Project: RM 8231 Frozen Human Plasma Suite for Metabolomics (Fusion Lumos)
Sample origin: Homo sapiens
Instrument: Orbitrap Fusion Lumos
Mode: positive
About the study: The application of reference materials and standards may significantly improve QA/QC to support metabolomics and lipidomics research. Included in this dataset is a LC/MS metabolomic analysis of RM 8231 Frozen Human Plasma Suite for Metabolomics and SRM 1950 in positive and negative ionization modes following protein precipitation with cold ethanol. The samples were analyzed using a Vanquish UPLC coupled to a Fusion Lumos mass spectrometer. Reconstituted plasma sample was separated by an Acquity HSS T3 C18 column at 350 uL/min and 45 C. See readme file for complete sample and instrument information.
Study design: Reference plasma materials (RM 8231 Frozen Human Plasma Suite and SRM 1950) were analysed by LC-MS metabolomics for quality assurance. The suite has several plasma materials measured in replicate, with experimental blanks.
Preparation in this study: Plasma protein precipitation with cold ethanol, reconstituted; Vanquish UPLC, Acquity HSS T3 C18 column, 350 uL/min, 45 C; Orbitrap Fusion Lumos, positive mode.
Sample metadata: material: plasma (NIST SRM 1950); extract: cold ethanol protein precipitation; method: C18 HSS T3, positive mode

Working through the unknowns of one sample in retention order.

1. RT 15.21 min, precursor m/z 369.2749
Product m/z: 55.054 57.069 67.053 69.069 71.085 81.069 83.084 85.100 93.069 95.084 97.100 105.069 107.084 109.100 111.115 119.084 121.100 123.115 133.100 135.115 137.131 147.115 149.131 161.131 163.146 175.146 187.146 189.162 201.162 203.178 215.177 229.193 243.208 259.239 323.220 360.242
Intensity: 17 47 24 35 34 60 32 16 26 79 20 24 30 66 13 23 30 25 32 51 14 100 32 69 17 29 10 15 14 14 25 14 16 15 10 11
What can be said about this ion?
Tentative composition C23H38NaO2+. This ion alone may not settle the call.
Peak assignments: 259.239: C19H31+ loss of C4H7NaO2; 243.208: C18H27+ loss of C5H11NaO2; 229.193: C17H25+ loss of C6H13NaO2; 215.177: C16H23+ loss of C7H15NaO2; 203.178: C15H23+ loss of C8H15NaO2; 201.162: C15H21+ loss of C8H17NaO2; 189.162: C14H21+ loss of C9H17NaO2; 187.146: C14H19+ loss of C9H19NaO2; 175.146: C13H19+ loss of C10H19NaO2; 163.146: C12H19+; 161.131: C12H17+; 149.131: C11H17+; 147.115: C11H15+; 137.131: C10H17+; 135.115: C10H15+; 133.100: C10H13+; 123.115: C9H15+; 121.100: C9H13+; 119.084: C9H11+; 111.115: C8H15+; 109.100: C8H13+; 107.084: C8H11+; 105.069: C8H9+; 97.100: C7H13+; 95.084: C7H11+; 93.069: C7H9+; 85.100: C6H13+; 83.084: C6H11+; 81.069: C6H9+; 71.085: C5H11+; 69.069: C5H9+; 67.053: C5H7+; 57.069: C4H9+; 55.054: C4H7+

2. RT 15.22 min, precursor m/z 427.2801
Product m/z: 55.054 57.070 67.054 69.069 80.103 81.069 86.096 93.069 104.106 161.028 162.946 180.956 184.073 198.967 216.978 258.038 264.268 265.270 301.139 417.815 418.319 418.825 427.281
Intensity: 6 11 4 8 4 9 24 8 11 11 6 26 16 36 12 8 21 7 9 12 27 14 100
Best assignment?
Small ions: 104.106 C5H14NO+, 93.069 C7H9+, 86.096 C5H12N+, 81.069 C6H9+, 69.069 C5H9+, 67.054 C5H7+, 57.070 C4H9+, 55.054 C4H7+. Commonly read as 104.106 (choline), though other structures fit. No formula scored well. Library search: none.

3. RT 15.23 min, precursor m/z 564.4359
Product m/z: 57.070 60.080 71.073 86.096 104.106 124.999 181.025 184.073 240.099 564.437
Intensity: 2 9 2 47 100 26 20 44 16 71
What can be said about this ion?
C30H63NO6P+; most likely C30H62NO6P as [M+H]+. No structure assigned.
Peak assignments: 564.437: C30H63NO6P+ precursor; 184.073: C5H15NO4P+; 181.025: C5H10O5P+; 124.999: C2H6O4P+; 104.106: C5H14NO+; 86.096: C5H12N+; 60.080: C3H10N+

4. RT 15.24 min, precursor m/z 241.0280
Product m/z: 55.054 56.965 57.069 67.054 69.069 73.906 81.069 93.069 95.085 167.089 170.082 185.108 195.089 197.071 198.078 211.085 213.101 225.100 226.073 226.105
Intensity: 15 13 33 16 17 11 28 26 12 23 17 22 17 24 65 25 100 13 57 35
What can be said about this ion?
The ion is C12H10NaO2S+. This ion alone may not settle the call.

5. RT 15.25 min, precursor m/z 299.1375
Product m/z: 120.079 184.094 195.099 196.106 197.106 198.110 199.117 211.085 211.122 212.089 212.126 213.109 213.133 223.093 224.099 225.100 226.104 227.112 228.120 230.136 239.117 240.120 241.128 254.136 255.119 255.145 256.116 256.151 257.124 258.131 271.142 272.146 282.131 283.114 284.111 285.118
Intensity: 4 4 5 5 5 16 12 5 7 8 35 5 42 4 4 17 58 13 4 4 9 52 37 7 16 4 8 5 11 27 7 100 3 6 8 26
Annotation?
Tentative composition C17H19N2O3+. This scan alone may not settle the call. Much of the strong signal is not assigned to this ion.

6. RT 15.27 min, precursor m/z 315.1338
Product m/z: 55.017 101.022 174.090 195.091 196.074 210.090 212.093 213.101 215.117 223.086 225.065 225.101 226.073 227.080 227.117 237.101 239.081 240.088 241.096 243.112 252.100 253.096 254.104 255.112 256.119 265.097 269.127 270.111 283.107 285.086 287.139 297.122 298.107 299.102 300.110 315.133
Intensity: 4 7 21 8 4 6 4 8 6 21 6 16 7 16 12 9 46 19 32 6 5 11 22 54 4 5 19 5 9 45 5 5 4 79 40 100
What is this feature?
C17H19N2O4+; most likely C17H18N2O4 as [M+H]+. No structure assigned.
Peak assignments: 315.133: C17H19N2O4+ precursor; 297.122: C17H17N2O3+ loss of H2O; 283.107: C16H15N2O3+ loss of CH4O; 270.111: C16H16NO3+ loss of CH3NO; 269.127: C16H17N2O2+ loss of CH2O2; 254.104: C15H14N2O2+•; 253.096: C15H13N2O2+ loss of C2H6O2; 252.100: C16H14NO2+ loss of CH5NO2; 243.112: C14H15N2O2+ loss of C3H4O2; 241.096: C14H13N2O2+ loss of C3H6O2; 240.088: C14H12N2O2+•; 239.081: C14H11N2O2+ loss of C3H8O2; 227.117: C14H15N2O+ loss of C3H4O3; 227.080: C13H11N2O2+ loss of C4H8O2; 225.101: C14H13N2O+ loss of C3H6O3; 223.086: C14H11N2O+ loss of C3H8O3; 215.117: C13H15N2O+ loss of C4H4O3; 213.101: C13H13N2O+ loss of C4H6O3; 210.090: C14H12NO+ loss of C3H7NO3; 196.074: C13H10NO+ loss of C4H9NO3; 195.091: C13H11N2+ loss of C4H8O4; 174.090: C11H12NO+ loss of C6H7NO3; 101.022: C4H5O3+; 55.017: C3H3O+

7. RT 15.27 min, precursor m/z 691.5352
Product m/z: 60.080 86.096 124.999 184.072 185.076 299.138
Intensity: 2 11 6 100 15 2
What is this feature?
C37H76N2O7P+; most likely C37H75N2O7P as [M+H]+. No structure assigned.
Peak assignments: 184.072: C5H15NO4P+; 124.999: C2H6O4P+; 86.096: C5H12N+

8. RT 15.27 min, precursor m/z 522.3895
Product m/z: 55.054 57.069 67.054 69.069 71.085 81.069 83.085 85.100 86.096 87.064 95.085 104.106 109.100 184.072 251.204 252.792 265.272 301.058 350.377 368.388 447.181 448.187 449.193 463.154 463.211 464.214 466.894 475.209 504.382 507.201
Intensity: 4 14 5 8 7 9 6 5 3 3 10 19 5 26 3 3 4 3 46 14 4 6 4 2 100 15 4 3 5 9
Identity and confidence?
C27H57NO6P+; most likely C27H56NO6P as [M+H]+. No structure assigned.

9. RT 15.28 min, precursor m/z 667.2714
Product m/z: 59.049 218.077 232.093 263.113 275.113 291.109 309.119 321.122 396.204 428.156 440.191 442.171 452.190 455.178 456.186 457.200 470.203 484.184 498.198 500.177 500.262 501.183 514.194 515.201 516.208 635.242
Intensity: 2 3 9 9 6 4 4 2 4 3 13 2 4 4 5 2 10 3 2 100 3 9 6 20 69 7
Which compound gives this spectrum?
Tentative composition C35H40N4NaO8+.
Peak assignments: 635.242: C34H36N4NaO7+ loss of CH4O; 456.186: C25H27N3NaO4+; 440.191: C25H27N3NaO3+; 396.204: C26H26N3O+; 309.119: C16H18N2NaO3+; 275.113: C16H16N2NaO+; 263.113: C15H16N2NaO+; 232.093: C11H15NNaO3+

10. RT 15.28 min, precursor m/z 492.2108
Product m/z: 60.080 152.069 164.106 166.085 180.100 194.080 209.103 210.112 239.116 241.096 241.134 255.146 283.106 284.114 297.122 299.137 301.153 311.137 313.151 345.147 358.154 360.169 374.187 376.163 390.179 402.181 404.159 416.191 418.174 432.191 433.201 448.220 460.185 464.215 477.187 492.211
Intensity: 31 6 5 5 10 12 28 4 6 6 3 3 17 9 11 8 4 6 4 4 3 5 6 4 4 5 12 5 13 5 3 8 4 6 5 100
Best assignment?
Precursor loses CO to 464.215, CO2 to 448.220, C5H8O4 to 360.169. Formula candidates: C27H30N3O6+ 0.63. Top candidate: [M+H]+ of C27H29N3O6. Under C27H30N3O6+: peaks explained: 464.215 C26H30N3O5+, 460.185 C26H26N3O5+, 448.220 C26H30N3O4+, 418.174 C24H24N3O4+, 390.179 C23H24N3O3+, 376.163 C22H22N3O3+, 360.169 C22H22N3O2+, 345.147 C23H21O3+, 313.151 C18H21N2O3+, 311.137 C18H19N2O3+, 301.153 C17H21N2O3+, 299.137 C17H19N2O3+, 297.122 C17H17N2O3+, 283.106 C16H15N2O3+, 255.146 C16H19N2O+, 241.096 C14H13N2O2+, 239.116 C15H15N2O+, 194.080 C10H12NO3+, 180.100 C10H14NO2+, 166.085 C9H12NO2+, 164.106 C10H14NO+, 152.069 C8H10NO2+, 60.080 C3H10N+. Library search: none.

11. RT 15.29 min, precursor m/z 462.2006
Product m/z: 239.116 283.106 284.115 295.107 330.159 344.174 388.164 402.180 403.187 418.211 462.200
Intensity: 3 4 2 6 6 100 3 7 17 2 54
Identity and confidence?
Tentative composition C26H28N3O5+. Possibly formed in the source.
Peak assignments: 462.200: C26H28N3O5+ precursor; 295.107: C17H15N2O3+ loss of C9H13NO2

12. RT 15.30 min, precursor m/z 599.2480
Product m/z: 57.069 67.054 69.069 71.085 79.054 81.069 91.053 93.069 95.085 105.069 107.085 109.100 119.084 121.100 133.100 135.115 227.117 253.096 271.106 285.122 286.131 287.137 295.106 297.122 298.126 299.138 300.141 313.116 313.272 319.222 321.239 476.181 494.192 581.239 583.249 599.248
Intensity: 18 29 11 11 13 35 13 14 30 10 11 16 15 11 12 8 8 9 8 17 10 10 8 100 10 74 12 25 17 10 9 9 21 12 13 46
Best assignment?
Tentative composition C33H35N4O7+. This ion alone may not settle the call.
Peak assignments: 599.248: C33H35N4O7+ precursor; 494.192: C31H28NO5+ loss of C2H7N3O2; 476.181: C31H26NO4+ loss of C2H9N3O3; 313.116: C17H17N2O4+; 299.138: C17H19N2O3+; 297.122: C17H17N2O3+; 295.106: C17H15N2O3+; 287.137: C16H19N2O3+; 286.131: C19H16N3+; 285.122: C16H17N2O3+; 271.106: C15H15N2O3+; 253.096: C15H13N2O2+; 135.115: C10H15+; 133.100: C10H13+; 121.100: C9H13+; 119.084: C9H11+; 109.100: C8H13+; 107.085: C8H11+; 105.069: C8H9+; 95.085: C7H11+; 93.069: C7H9+; 91.053: C7H7+; 81.069: C6H9+; 79.054: C6H7+; 71.085: C5H11+; 69.069: C5H9+; 67.054: C5H7+; 57.069: C4H9+

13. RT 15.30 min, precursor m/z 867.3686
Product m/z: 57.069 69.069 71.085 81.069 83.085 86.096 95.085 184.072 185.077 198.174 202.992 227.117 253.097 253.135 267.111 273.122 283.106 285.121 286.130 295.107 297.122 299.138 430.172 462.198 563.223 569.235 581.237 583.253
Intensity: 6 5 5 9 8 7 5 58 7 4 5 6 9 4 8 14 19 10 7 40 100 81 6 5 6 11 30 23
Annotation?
Small ions: 86.096 C5H12N+, 83.085 C6H11+, 81.069 C6H9+, 69.069 C5H9+, 57.069 C4H9+. No formula scored well. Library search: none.

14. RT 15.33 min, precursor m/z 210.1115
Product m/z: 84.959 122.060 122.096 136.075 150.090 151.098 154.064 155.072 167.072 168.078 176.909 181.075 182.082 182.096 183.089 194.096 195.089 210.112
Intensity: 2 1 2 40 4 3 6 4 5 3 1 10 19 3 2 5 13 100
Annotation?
C11H16NO3+; most likely C11H15NO3 as [M+H]+. No structure assigned.

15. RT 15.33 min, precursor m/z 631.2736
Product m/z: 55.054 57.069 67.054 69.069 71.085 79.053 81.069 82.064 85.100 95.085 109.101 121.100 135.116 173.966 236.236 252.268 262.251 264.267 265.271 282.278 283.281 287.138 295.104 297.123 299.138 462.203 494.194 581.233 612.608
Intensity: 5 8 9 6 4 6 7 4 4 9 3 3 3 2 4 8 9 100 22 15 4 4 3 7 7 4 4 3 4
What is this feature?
Tentative composition C34H39N4O8+. This ion alone may not settle the call.

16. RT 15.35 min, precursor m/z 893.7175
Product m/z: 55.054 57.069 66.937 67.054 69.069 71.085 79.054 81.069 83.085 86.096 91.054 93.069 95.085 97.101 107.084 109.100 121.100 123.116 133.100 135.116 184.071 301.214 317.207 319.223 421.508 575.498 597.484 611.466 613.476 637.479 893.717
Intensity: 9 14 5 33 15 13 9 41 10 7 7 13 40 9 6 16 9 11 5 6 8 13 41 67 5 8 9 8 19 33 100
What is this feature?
Small ions: 135.116 C10H15+, 133.100 C10H13+, 123.116 C9H15+, 121.100 C9H13+, 109.100 C8H13+, 107.084 C8H11+, 97.101 C7H13+, 95.085 C7H11+, 93.069 C7H9+, 91.054 C7H7+, 86.096 C5H12N+, 83.085 C6H11+, 81.069 C6H9+, 79.054 C6H7+, 71.085 C5H11+, 69.069 C5H9+, 67.054 C5H7+, 57.069 C4H9+, 55.054 C4H7+. No formula scored well. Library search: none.
